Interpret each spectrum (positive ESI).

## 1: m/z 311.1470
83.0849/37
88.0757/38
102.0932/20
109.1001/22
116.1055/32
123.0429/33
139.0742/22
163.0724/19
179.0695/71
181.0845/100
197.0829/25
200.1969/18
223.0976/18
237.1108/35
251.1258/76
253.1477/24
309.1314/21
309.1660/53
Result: Neutral losses: C2H4O2 to 251.1258. Best ion formula, uncertain: C14H24NaO6+. This scan alone may not settle the call. Estimated probability 0.73. Retention time: 9.0 min.

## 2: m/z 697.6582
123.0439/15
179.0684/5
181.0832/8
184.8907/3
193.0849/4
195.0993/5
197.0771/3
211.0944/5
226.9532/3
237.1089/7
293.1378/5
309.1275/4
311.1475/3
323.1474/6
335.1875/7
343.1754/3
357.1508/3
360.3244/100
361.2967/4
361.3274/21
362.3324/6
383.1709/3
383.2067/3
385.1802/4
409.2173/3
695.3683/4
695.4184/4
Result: Best ion formula, uncertain: C44H86N2NaO2+. This ion alone may not settle the call. Estimated probability 0.68. Retention time: 9.1 min.

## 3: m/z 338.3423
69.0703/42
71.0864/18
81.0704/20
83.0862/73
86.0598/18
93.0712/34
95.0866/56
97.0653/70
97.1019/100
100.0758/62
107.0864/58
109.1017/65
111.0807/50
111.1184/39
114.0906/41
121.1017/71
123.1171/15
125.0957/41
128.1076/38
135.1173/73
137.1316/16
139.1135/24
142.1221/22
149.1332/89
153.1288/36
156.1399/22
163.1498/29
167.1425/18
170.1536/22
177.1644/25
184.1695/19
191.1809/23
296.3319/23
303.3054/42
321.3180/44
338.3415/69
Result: Neutral losses: H2O + NH3 to 303.3054, C2H2O to 296.3319. Peaks explained: 149.1332 C11H17+, 135.1173 C10H15+, 97.1019 C7H13+, 83.0862 C6H11+. C22H44NO+; most likely C22H43NO as [M+H]+. No structure assigned. Likely class: Fatty Acyls. Estimated probability 0.95. Retention time: 9.0 min.

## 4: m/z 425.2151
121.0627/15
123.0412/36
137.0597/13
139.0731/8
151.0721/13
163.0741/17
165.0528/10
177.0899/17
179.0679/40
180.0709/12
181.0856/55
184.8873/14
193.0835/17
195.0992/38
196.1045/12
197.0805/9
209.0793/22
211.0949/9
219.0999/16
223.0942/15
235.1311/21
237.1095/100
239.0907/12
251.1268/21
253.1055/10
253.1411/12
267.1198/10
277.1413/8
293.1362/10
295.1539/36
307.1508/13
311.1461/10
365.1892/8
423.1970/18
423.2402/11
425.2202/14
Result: Fragment formulas: 195.0992 C9H16NaO3+, 179.0679 C8H12NaO3+. C20H34NaO8+; most likely C20H34O8 as [M+Na]+. No structure assigned. Estimated probability 0.89. Retention time: 9.5 min.

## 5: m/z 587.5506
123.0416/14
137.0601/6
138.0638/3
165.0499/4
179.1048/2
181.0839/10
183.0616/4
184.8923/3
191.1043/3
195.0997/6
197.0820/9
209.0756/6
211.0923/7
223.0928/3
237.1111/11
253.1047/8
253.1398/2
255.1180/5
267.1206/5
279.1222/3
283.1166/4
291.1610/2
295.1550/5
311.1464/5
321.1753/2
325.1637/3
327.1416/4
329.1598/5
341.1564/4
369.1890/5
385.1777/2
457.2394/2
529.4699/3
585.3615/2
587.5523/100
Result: Best ion formula, uncertain: C36H72N2NaO2+. This ion alone may not settle the call. Retention time: 9.2 min.

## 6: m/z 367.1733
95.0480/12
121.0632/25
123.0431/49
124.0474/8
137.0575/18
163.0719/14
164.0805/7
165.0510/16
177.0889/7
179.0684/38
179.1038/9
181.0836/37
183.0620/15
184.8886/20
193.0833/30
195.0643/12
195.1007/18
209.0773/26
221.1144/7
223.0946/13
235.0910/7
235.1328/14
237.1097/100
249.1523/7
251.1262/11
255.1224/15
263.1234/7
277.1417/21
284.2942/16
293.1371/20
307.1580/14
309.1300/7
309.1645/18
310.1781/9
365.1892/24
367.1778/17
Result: C17H28NaO7+; most likely C17H28O7 as [M+Na]+. No structure assigned. This scan alone may not settle the call. Estimated probability 0.78. Retention time: 9.5 min.

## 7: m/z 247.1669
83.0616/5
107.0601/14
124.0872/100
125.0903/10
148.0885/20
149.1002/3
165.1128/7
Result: Best ion formula, uncertain: C12H19N6+. This spectrum alone may not be enough to confirm it. Estimated probability 0.79. Retention time: 9.0 min.

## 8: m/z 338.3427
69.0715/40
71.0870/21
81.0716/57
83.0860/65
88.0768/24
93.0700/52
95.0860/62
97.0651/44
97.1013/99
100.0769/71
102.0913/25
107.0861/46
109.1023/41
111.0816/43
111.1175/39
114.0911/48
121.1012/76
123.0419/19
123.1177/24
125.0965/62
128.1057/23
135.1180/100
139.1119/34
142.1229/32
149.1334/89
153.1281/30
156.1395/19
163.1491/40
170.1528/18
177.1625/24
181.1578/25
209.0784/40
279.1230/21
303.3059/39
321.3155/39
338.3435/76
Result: Neutral losses: H2O + NH3 to 303.3059. Fragments: 149.1334 C11H17+, 135.1180 C10H15+, 121.1012 C9H13+, 97.1013 C7H13+. C22H44NO+; most likely C22H43NO as [M+H]+. No structure assigned. Likely class: Fatty Acyls. Estimated probability 0.96. Retention time: 9.6 min.

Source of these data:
Source: Rhinoceros unicornis
Acquired on: maXis
Study design: Fecal extracts from rhinoceros were analysed by LC-MS/MS before and after fecal microbiota transplant (FMT).
Method: maXis C18 UHPLC positive
Extract: methanol
Material: feces
Title: SD Zoo - Rhino FMT - Maxis
